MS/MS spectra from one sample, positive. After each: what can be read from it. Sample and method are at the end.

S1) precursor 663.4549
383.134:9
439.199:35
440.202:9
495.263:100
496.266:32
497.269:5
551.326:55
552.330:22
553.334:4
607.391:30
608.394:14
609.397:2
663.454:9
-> Ion formula C42H64O4P+; adduct and structure open. This scan alone may not settle the call. RT = 8.4 min

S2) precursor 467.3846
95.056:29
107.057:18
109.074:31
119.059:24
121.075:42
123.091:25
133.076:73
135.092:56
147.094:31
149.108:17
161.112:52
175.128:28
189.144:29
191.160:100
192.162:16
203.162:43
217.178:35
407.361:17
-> Precursor loses C2H4O2 to 407.361. Small ions: 149.108 C9H13N2+, 133.076 C8H9N2+. RT = 7.1 min

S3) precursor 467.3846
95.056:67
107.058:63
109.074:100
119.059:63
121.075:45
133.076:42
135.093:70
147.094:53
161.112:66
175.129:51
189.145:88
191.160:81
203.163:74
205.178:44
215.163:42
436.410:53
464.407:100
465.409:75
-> Small ions: 133.076 C8H9N2+. RT = 7.2 min

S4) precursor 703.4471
223.044:4
299.054:5
355.058:6
439.196:17
495.262:90 C28H41NaO4P+
496.262:5
551.327:100
607.390:73
608.396:6
663.455:50 C42H64O4P+ (HNaO lost)
700.562:5
701.406:7
701.509:4
701.603:7
-> Tentative composition C42H65NaO5P+. RT = 8.5 min

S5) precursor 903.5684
460.222:9 C27H30N3O4+
492.251:12
515.243:9
519.237:14 C31H35O7+
520.243:43 C29H34N3O6+
521.251:16 C29H35N3O6+•
548.277:9
575.267:31
576.268:9
593.276:10 C35H37N4O5+
606.281:35
607.285:20
661.303:39
662.304:16
885.555:13 C55H73N4O6+ (H2O lost)
886.562:16 C55H74N4O6+•
887.565:10
903.568:100 C55H75N4O7+ (precursor)
-> Ion C55H75N4O7+, likely [M+H]+ of C55H74N4O7; structure open. This scan alone may not settle the call. RT = 8.9 min

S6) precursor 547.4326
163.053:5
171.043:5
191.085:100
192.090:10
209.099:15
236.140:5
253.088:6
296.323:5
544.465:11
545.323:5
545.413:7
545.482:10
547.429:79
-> Formula candidates: C29H59N2O7+ (45% of fragment height). RT = 8.1 min

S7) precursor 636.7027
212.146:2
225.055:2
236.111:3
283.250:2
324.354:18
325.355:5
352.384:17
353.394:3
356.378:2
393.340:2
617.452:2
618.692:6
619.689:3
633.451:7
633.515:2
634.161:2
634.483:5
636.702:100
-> Precursor loses H2O to 618.692. RT = 7.5 min

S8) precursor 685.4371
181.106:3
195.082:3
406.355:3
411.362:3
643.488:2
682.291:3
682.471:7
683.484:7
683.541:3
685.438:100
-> Ion formula C42H63NaO4P+; adduct and structure open. Another ion of the same compound would help confirm this. RT = 7.4 min

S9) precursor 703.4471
383.133:2
439.200:14 C24H33NaO4P+
495.264:80 C28H41NaO4P+
496.265:3
551.327:100 C32H49NaO4P+
552.334:4
607.391:80 C38H56O4P+ (C4H9NaO lost)
608.398:3
663.453:57
701.413:6
-> Tentative composition C42H65NaO5P+. RT = 8.4 min

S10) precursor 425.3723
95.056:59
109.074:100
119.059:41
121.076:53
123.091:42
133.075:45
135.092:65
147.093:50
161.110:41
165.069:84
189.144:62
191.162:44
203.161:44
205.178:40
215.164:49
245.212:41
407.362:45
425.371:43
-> Precursor loses H2O to 407.362. Small ions: 121.076 C7H9N2+. RT = 7.4 min

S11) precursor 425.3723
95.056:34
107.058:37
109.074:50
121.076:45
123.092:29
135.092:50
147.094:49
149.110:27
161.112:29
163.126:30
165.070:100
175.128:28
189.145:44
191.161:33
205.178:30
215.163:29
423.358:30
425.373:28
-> Small ions: 165.070 C13H9+, 121.076 C7H9N2+. RT = 7.4 min

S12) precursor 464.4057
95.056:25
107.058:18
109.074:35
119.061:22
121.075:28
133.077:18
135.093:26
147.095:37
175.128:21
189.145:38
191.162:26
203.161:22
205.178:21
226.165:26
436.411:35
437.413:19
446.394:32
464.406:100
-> Precursor loses H2O to 446.394, CO to 436.411. Small ions: 119.061 C7H7N2+. RT = 7.2 min

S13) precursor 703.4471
355.063:2
439.199:16
495.263:100 C28H41NaO4P+
496.268:5
551.328:97
552.337:5
607.391:87 C38H56O4P+ (C4H9NaO lost)
608.395:3
663.455:57 C42H64O4P+ (HNaO lost)
701.411:7
-> Tentative composition C42H65NaO5P+. RT = 8.5 min

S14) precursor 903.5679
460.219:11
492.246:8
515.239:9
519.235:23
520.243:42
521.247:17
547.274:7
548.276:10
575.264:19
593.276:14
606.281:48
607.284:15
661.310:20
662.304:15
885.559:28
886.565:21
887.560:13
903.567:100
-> Tentative composition C55H75N4O7+. This scan alone may not settle the call. RT = 8.8 min

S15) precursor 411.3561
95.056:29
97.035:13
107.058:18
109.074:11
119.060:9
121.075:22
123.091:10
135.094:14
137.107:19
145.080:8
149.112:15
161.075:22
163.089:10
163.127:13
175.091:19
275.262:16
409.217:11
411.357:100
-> Small ions: 137.107 C8H13N2+. RT = 7.8 min

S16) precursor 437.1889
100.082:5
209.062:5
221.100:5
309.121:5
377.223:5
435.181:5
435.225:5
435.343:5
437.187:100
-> Tentative composition C25H29N2O3S+. This scan alone may not settle the call. RT = 8.9 min

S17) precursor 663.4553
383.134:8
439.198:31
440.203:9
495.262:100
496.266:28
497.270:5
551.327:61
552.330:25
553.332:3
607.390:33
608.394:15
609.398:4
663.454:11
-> Ion formula C42H64O4P+; adduct and structure open. This scan alone may not settle the call. RT = 8.3 min

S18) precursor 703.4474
383.133:3
439.199:17
495.264:100 C28H41NaO4P+
496.266:4
551.326:97 C32H49NaO4P+
552.328:5
607.390:97
608.394:3
663.455:60 C42H64O4P+ (HNaO lost)
664.462:3
701.411:6
-> Tentative composition C42H65NaO5P+. RT = 8.5 min

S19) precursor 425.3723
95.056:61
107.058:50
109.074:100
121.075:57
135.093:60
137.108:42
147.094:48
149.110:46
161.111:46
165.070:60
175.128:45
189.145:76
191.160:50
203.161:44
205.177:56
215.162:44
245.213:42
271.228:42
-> Small ions: 165.070 C13H9+. RT = 7.3 min

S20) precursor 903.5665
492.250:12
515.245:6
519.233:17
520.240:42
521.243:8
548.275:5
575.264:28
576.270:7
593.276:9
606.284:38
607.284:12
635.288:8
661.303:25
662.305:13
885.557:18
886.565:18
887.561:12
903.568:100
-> Ion formula C55H75N4O7+; adduct and structure open. This scan alone may not settle the call. RT = 8.8 min

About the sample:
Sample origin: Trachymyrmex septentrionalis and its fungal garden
Mass spectrometer: impact HD
Sample metadata: extract: dichloromethane:methanol 2:1; chamber: top; material: fungus garden; latitude and longitude as deposited: 39.75 N, 74.58 W
Dataset: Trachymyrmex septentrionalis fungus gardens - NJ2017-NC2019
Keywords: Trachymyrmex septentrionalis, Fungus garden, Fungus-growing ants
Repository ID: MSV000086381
